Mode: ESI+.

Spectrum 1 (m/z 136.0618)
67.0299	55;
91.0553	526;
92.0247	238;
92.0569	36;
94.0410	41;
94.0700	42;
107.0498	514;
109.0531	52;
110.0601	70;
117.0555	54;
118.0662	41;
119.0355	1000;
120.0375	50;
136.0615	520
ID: Ion formula C5H6N5+; adduct and structure open. A better scan would help confirm this. It comes off at 19 s.
Assigned peaks: 119.0355 C5H3N4+ (NH3 lost); 94.0410 C4H4N3+ (CH2N2 lost); 92.0247 C4H2N3+ (CH4N2 lost); 67.0299 C3H3N2+ (C2H3N3 lost)

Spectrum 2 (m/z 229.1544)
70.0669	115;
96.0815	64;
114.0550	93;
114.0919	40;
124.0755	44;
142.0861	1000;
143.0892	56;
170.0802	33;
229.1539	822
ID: Tentatively Tmap, CC(C(=O)N1CCCC1C(=O)[O-])[N+](C)(C)C (C11H21N2O3, [M]+). It comes off at 22 s.
Possible structures (probability): 69% Tmap, CC(C(=O)N1CCCC1C(=O)[O-])[N+](C)(C)C as [M]+; 3% C[N+](C)(C)CCC(=O)N1CCCC1C(=O)O as [M]+ (in silico); 28% other
Assigned peaks: 229.1539 C11H21N2O3+ (precursor); 142.0861 C7H12NO2+ (C4H9NO lost); 124.0755 C7H10NO+; 114.0550 C5H8NO2+; 96.0815 C6H10N+

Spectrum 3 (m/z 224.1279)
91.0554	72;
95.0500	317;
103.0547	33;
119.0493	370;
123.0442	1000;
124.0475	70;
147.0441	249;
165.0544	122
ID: Likely tyrosine betaine, C[N+](C)(C)C(Cc1ccc(O)cc1)C(=O)O (C12H18NO3, [M]+). It comes off at 23 s.
Possible structures for C12H18NO3 [M]+ (probability): 72% tyrosine betaine, C[N+](C)(C)C(Cc1ccc(O)cc1)C(=O)O; 28% other
Assigned peaks: 165.0544 C9H9O3+ (C3H9N lost); 147.0441 C9H7O2+ (C3H11NO lost); 123.0442 C7H7O2+; 119.0493 C8H7O+; 95.0500 C6H7O+; 91.0554 C7H7+ benzyl/tropylium

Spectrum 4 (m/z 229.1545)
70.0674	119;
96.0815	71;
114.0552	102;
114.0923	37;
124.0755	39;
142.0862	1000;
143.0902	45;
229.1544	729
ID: Tentatively Tmap, CC(C(=O)N1CCCC1C(=O)[O-])[N+](C)(C)C (C11H21N2O3, [M]+). It comes off at 23 s.
Possible structures (probability): 69% Tmap, CC(C(=O)N1CCCC1C(=O)[O-])[N+](C)(C)C as [M]+; 3% C[N+](C)(C)CCC(=O)N1CCCC1C(=O)O as [M]+ (in silico); 28% other
Assigned peaks: 229.1544 C11H21N2O3+ (precursor); 142.0862 C7H12NO2+ (C4H9NO lost); 114.0552 C5H8NO2+; 96.0815 C6H10N+

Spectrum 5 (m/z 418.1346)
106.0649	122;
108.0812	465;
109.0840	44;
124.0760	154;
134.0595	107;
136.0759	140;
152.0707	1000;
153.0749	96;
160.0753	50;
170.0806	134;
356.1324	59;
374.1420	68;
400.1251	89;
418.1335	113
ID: Likely Cc1ncc(COC2OC(COC(=O)CC(=O)O)C(O)C(O)C2O)c(CO)c1O or a close isomer (C17H23NO11, [M+H]+). Class: Pyridines and derivatives. It comes off at 25 s.
Possible structures for C17H23NO11 [M+H]+ (probability): 74% Cc1ncc(COC2OC(COC(=O)CC(=O)O)C(O)C(O)C2O)c(CO)c1O; 26% other
Assigned peaks: 418.1335 C17H24NO11+ (precursor); 400.1251 C17H22NO10+ (H2O lost); 170.0806 C8H12NO3+; 160.0753 C10H10NO+; 152.0707 C8H10NO2+; 136.0759 C8H10NO+; 134.0595 C8H8NO+; 124.0760 C7H10NO+; 108.0812 C7H10N+; 106.0649 C7H8N+

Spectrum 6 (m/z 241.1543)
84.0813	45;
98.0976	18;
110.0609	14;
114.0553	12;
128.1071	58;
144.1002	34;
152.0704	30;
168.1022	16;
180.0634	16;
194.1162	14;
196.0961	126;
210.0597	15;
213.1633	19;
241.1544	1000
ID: Ion formula C12H21N2O3+; adduct and structure open. A better scan would help confirm this. It comes off at 25 s.

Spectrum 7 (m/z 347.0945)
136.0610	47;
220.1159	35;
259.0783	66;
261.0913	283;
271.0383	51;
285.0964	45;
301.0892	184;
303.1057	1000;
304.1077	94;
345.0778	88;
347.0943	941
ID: Likely formula C12H20O10 ([M+Na]+, ion C12H20NaO10+). It comes off at 28 s.
Assigned peaks: 347.0943 C12H20NaO10+ (precursor); 303.1057 C11H20NaO8+ (CO2 lost); 301.0892 C11H18NaO8+ (CH2O2 lost); 259.0783 C9H16NaO7+ (C3H4O3 lost)

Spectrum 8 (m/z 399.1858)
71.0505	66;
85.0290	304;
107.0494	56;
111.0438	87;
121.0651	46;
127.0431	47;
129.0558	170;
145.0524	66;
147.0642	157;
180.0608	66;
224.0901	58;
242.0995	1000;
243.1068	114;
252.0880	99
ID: Ion formula probably C16H31O11+. Another ion of the same compound would help confirm this. It comes off at 35 s.
Assigned peaks: 129.0558 C6H9O3+; 121.0651 C8H9O+; 111.0438 C6H7O2+; 107.0494 C7H7O+; 85.0290 C4H5O2+

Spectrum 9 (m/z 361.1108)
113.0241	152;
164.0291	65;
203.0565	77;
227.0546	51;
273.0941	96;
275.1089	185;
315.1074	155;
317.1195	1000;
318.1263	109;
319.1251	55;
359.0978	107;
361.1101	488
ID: Ion formula C13H22NaO10+; adduct and structure open. A better scan would help confirm this. It comes off at 49 s.

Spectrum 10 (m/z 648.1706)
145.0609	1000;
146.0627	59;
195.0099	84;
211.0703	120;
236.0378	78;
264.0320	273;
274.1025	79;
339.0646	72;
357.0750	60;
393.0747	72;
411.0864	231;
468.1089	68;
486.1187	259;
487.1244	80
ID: Likely formula C25H33N3O15S ([M+H]+, ion C25H34N3O15S+). Class: Carboxylic acids and derivatives. It comes off at 59 s.
Assigned peaks: 486.1187 C19H24N3O10S+; 468.1089 C19H22N3O9S+; 411.0864 C17H19N2O8S+; 393.0747 C17H17N2O7S+; 236.0378 C11H10NO3S+; 145.0609 C5H9N2O3+

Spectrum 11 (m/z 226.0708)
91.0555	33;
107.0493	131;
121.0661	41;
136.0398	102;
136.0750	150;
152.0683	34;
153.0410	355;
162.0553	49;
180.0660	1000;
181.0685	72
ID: [M+H]+ of C10H11NO5; a weak lead is CC(Nc1cc(C(=O)O)ccc1O)C(=O)O or something close to it. It comes off at 97 s.
Possible structures for C10H11NO5 [M+H]+ (probability): 14% CC(Nc1cc(C(=O)O)ccc1O)C(=O)O; 86% other
Assigned peaks: 180.0660 C9H10NO3+ (CH2O2 lost); 162.0553 C9H8NO2+ (CH2O2 + H2O lost); 136.0398 C7H6NO2+ (C3H6O3 lost); 121.0661 C8H9O+; 107.0493 C7H7O+

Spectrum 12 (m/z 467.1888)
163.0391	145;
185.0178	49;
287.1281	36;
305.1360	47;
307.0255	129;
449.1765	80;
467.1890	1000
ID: Ion formula C21H32NaO10+; adduct and structure open. A better scan would help confirm this. It comes off at 108 s.

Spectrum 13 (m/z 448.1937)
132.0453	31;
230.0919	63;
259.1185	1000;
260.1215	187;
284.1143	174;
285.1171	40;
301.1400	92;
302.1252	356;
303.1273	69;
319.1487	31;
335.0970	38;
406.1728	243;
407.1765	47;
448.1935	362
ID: Tentatively NC1=NC2NCC(CNc3ccc(C(=O)NC(CCC(=O)O)C(=O)O)cc3)NC2C(=O)N1 (C19H25N7O6, [M+H]+). Class: Carboxylic acids and derivatives. It comes off at 116 s.
Possible structures for C19H25N7O6 [M+H]+ (probability): 58% NC1=NC2NCC(CNc3ccc(C(=O)NC(CCC(=O)O)C(=O)O)cc3)NC2C(=O)N1; 42% other
Assigned peaks: 448.1935 C19H26N7O6+ (precursor); 406.1728 C18H24N5O6+ (CH2N2 lost); 302.1252 C14H16N5O3+; 301.1400 C13H21N2O6+

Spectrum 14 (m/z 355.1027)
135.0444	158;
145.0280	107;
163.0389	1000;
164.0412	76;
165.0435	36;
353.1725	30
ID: Likely Chlorogenic Acid, O=C(C=Cc1ccc(O)c(O)c1)OC1CC(O)(C(=O)O)CC(O)C1O (C16H18O9, [M+H]+). Class: Cinnamic acids and derivatives. It comes off at 125 s.
Possible structures for C16H18O9 [M+H]+ (probability): 73% Chlorogenic Acid, O=C(C=Cc1ccc(O)c(O)c1)OC1CC(O)(C(=O)O)CC(O)C1O; 4% Cryptochlorogenic acid, O=C(C=Cc1ccc(O)c(O)c1)OC1C(O)CC(O)(C(=O)O)CC1O; 23% other
Assigned peaks: 163.0389 C9H7O3+ caffeoyl acylium; 145.0280 C9H5O2+; 135.0444 C8H7O2+

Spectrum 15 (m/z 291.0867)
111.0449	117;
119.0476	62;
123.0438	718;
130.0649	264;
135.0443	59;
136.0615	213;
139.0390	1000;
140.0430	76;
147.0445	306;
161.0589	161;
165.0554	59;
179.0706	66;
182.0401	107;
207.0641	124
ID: Likely epicatechin, Oc1cc(O)c2c(c1)OC(c1ccc(O)c(O)c1)C(O)C2 or a close isomer (C15H14O6, [M+H]+). Class: Flavonoids. It comes off at 185 s.
Possible structures for C15H14O6 [M+H]+ (probability): 45% epicatechin, Oc1cc(O)c2c(c1)OC(c1ccc(O)c(O)c1)C(O)C2; 55% other
Assigned peaks: 179.0706 C10H11O3+; 165.0554 C9H9O3+; 147.0445 C9H7O2+; 139.0390 C7H7O3+; 135.0443 C8H7O2+; 123.0438 C7H7O2+; 111.0449 C6H7O2+

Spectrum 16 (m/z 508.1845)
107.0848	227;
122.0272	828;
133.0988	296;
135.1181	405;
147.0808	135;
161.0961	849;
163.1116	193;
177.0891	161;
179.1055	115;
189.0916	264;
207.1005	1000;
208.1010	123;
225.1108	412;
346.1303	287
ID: Likely formula C21H33NO11S ([M+H]+, ion C21H34NO11S+). It comes off at 195 s.
Assigned peaks: 346.1303 C18H20NO6+; 189.0916 C12H13O2+; 163.1116 C11H15O+; 161.0961 C11H13O+; 147.0808 C10H11O+; 135.1181 C10H15+; 122.0272 C3H8NO2S+; 107.0848 C8H11+

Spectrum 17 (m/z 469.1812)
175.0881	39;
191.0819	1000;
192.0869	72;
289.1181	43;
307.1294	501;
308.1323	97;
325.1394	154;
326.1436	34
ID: Ion formula probably C21H29N2O10+. It comes off at 211 s.
Assigned peaks: 325.1394 C15H21N2O6+; 307.1294 C15H19N2O5+; 289.1181 C15H17N2O4+; 191.0819 C10H11N2O2+

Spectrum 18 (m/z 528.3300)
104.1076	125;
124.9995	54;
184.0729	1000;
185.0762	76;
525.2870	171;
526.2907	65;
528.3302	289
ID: A weak lead: LPC 16:0;O2, C24H50NO9P, [M+H]+. It comes off at 222 s.
Assigned peaks: 528.3302 C24H51NO9P+ (precursor); 184.0729 C5H15NO4P+; 124.9995 C2H6O4P+; 104.1076 C5H14NO+

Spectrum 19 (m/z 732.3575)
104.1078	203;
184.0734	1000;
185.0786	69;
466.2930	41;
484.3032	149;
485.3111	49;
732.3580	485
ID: Small ions: 104.1078 C5H14NO+. Often a marker: 104.1078 (choline); isomers are possible. Candidate ion formulas, none certain: C36H55NNaO13+ 0.38. It comes off at 224 s.

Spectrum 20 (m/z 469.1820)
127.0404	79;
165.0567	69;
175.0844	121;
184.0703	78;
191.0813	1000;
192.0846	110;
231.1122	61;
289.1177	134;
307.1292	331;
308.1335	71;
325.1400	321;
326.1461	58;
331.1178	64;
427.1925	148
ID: Ion formula probably C21H29N2O10+. It comes off at 225 s.
Assigned peaks: 331.1178 C18H19O6+; 325.1400 C15H21N2O6+; 307.1292 C15H19N2O5+; 289.1177 C15H17N2O4+; 191.0813 C10H11N2O2+

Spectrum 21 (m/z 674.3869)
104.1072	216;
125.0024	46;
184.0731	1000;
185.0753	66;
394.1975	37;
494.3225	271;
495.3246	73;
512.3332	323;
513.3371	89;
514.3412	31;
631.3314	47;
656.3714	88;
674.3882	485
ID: Losses from the precursor: C6H10O5 to 512.3332. Small ions: 104.1072 C5H14NO+. Often a marker: 104.1072 (choline); isomers are possible. It comes off at 241 s.

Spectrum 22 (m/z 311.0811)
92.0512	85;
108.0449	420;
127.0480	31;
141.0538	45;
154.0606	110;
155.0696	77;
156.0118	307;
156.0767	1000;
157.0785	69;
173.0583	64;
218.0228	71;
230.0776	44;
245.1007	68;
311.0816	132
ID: Likely Sulfadimethoxine, COc1cc(NS(=O)(=O)c2ccc(N)cc2)nc(OC)n1 (C12H14N4O4S, [M+H]+). Class: Benzene and substituted derivatives. It comes off at 262 s.
Possible structures for C12H14N4O4S [M+H]+ (probability): 79% Sulfadimethoxine, COc1cc(NS(=O)(=O)c2ccc(N)cc2)nc(OC)n1; 9% sulphamoprine, COc1cc(OC)nc(NS(=O)(=O)c2ccc(N)cc2)n1; 5% Sulfadoxine, COc1ncnc(NS(=O)(=O)c2ccc(N)cc2)c1OC; 7% other
Assigned peaks: 311.0816 C12H15N4O4S+ (precursor); 218.0228 C6H8N3O4S+ (C6H7N lost); 156.0767 C6H10N3O2+; 156.0118 C6H6NO2S+; 154.0606 C6H8N3O2+; 108.0449 C6H6NO+

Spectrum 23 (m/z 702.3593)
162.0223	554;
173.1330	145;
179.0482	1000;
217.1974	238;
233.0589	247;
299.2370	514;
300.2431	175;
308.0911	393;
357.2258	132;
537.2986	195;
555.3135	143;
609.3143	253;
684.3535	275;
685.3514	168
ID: Small ions: 173.1330 C13H17+. It comes off at 326 s.

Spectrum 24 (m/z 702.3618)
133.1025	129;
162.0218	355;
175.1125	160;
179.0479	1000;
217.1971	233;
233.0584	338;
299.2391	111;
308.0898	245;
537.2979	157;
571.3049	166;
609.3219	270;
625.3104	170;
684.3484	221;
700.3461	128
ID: Unassigned. It comes off at 334 s.

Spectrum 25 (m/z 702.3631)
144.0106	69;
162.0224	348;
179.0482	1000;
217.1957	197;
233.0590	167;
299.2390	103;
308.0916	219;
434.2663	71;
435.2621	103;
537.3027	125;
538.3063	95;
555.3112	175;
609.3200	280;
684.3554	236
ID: Losses from the precursor: H2O to 684.3554. It comes off at 337 s.

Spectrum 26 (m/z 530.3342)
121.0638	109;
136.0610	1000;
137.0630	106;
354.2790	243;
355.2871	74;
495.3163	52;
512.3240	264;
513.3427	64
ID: Losses from the precursor: H2O to 512.3240. It comes off at 341 s.

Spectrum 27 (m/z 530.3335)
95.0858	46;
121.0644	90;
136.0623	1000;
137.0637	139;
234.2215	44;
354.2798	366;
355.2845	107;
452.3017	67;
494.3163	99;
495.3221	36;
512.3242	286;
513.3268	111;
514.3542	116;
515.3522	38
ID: Losses from the precursor: H2O to 512.3242. Small ions: 136.0623 C5H6N5+. Often a marker: 136.0623 (protonated adenine); isomers are possible. Candidate ion formulas, none certain: C28H44N5O5+ 0.20. It comes off at 343 s.

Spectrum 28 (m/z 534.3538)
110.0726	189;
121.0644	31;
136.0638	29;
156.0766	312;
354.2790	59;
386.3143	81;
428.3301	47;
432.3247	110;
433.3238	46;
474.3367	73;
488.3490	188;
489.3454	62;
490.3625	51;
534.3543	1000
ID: Losses from the precursor: CH2O2 to 488.3490. Candidate ion formulas, none certain: C29H48N3O6+ 0.65. Top candidate: [M+H]+ of C29H47N3O6. Under C29H48N3O6+: main product ions: 488.3490 C28H46N3O4+, 354.2790 C24H36NO+, 156.0766 C6H10N3O2+, 121.0644 C8H9O+. It comes off at 353 s.

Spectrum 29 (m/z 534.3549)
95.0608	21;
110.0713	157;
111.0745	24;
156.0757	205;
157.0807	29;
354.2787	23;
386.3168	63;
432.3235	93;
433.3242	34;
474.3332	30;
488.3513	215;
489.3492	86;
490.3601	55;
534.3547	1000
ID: Losses from the precursor: CH2O2 to 488.3513, C2H4O2 to 474.3332. Small ions: 110.0713 C5H8N3+, 95.0608 C5H7N2+. Often a marker: 110.0713 (histidine immonium); isomers are possible. It comes off at 354 s.

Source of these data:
Source given for the study: food metagenome
Mass spectrometer: maXis
Method: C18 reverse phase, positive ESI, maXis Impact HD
Extract: ethanol-water
Material: food
Study: GFOP - Food - Plate1-26;28
Repository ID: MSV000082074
